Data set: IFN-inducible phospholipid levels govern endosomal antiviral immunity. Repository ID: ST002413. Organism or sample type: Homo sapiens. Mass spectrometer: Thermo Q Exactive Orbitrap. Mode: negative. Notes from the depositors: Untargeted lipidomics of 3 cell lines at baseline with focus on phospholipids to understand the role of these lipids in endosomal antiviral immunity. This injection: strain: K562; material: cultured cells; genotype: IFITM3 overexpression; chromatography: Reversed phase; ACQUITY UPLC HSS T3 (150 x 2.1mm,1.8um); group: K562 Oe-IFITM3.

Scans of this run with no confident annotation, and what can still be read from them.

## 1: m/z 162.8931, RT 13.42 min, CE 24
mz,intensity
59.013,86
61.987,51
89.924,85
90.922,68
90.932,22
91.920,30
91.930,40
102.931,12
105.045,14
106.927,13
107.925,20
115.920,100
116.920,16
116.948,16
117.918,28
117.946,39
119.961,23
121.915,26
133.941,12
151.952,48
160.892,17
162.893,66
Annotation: Likely inorganic or metal-containing ion. (p = 0.80)

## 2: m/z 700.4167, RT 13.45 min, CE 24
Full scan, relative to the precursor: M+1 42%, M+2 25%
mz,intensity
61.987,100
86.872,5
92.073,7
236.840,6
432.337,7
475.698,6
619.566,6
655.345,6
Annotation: Formula candidates: C32H62NO15- 0.20.

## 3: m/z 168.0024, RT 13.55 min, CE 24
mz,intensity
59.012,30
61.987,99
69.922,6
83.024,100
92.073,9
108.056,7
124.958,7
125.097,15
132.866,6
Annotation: No confident match or formula.

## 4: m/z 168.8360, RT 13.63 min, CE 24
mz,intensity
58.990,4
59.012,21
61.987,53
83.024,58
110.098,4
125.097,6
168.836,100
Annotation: Unknown. The spectrum may be mixed.

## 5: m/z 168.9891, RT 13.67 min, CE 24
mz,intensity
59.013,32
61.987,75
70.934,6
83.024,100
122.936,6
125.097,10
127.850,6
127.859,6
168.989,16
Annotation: Unknown. The spectrum may be mixed.

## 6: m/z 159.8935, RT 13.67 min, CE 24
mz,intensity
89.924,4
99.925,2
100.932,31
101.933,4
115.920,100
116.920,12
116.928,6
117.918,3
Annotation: Likely inorganic or metal-containing ion. (p = 0.80) The spectrum may be mixed.

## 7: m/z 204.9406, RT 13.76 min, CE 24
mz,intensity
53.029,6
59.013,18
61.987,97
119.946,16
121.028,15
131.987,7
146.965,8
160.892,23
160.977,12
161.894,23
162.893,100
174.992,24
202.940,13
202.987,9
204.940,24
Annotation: Likely inorganic or metal-containing ion. (p = 0.80)

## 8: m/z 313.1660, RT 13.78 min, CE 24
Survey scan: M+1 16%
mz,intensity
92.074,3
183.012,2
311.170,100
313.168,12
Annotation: C17H27O3S-; most likely C17H28O3S as [M-H]-. No structure assigned. What was isolated is the M+2 isotope of that ion. (p = 0.83)

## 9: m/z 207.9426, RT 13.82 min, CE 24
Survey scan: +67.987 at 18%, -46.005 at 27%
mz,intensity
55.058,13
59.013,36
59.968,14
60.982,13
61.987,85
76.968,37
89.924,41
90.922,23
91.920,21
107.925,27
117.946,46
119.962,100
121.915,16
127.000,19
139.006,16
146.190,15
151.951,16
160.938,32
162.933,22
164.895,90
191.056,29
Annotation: Likely inorganic or metal-containing ion. (p = 0.80)

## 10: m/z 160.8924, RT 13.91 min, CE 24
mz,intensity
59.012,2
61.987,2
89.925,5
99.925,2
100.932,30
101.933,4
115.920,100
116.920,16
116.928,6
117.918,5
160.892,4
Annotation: Likely inorganic or metal-containing ion. (p = 0.80) The spectrum may be mixed.

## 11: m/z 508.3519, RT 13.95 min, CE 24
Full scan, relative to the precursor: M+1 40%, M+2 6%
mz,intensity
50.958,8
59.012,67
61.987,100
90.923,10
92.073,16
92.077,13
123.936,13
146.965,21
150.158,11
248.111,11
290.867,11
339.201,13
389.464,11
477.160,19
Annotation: Formula candidates: C25H50NO9- 0.16.

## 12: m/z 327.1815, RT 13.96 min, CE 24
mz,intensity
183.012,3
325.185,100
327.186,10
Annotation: C18H29O3S-; most likely C18H30O3S as [M-H]-. No structure assigned. Class: Benzene and substituted derivatives. What was isolated is the M+2 isotope of that ion. (p = 0.78) The spectrum may be mixed.

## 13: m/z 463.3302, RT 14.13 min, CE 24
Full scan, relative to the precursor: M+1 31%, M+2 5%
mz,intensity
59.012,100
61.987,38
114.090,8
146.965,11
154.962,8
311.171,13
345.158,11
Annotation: Formula candidates: C25H43N4O4- 0.09.

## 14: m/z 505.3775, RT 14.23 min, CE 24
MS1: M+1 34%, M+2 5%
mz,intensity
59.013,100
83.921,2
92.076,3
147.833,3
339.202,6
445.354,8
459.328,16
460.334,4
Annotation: Formula candidates: C28H49N4O4- 0.10.

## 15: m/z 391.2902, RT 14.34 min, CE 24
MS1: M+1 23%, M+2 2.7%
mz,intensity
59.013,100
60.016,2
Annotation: Formula candidates: C21H43O4S- 0.29.
